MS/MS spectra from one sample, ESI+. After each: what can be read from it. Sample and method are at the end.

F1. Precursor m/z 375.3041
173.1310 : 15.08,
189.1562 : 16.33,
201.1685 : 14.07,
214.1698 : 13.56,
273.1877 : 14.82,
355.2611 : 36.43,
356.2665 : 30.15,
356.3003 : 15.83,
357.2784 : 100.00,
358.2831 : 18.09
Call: Not annotated. RT 4.7 min.

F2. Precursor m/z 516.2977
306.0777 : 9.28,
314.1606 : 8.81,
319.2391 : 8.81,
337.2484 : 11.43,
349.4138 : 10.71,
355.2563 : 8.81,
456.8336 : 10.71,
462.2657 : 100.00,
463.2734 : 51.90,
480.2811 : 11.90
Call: Mass differences fit 3 H2O to 462.2657. Fragments: 463.2734 C23H43O7S+, 462.2657 C26H40NO4S+, 314.1606 C15H24NO6+. Ion C26H46NO7S+, likely [M+H]+ of C26H45NO7S; structure open. Class: Steroids and steroid derivatives. Estimated probability 0.84. RT 3.3 min.
Ranked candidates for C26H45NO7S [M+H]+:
- taurohyocholic acid, CC(CCC(=O)NCCS(=O)(=O)O)C1CCC2C3C(O)C(O)C4CC(O)CCC4(C)C3CCC12C 0.24
- CC(CCC(=O)NCCS(=O)(=O)O)C1CCC2C3(O)CCC4CC(O)CCC4(C)C3CC(O)C12C 0.04
- none of these 0.72

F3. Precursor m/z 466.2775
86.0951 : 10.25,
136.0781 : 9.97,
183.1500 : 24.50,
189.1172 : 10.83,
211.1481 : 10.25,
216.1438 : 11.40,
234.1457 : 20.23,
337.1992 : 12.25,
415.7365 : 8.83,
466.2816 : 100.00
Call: No annotation. RT 2.5 min.

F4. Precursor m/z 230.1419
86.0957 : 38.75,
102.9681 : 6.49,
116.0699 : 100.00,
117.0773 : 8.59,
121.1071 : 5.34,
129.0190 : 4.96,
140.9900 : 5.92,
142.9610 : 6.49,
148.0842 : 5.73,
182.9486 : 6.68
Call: By mass alone: 86.0957 C5H12N+. Possible markers: 86.0957 (leucine or isoleucine immonium). RT 1.2 min.

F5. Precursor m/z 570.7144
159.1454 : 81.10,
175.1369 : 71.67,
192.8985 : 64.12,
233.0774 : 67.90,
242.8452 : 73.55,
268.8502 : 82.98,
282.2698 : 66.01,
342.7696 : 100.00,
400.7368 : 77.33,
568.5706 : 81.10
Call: Likely inorganic or metal-containing ion. Estimated probability 0.65. RT 8.6 min.

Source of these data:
Organism: Homo sapiens
MS platform: impact
Method: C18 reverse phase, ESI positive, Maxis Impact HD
Time: day 0
Material: feces
Clinical group: healthy
Extract: ethanol-water (9:1)
Title: Malawi Legume Study
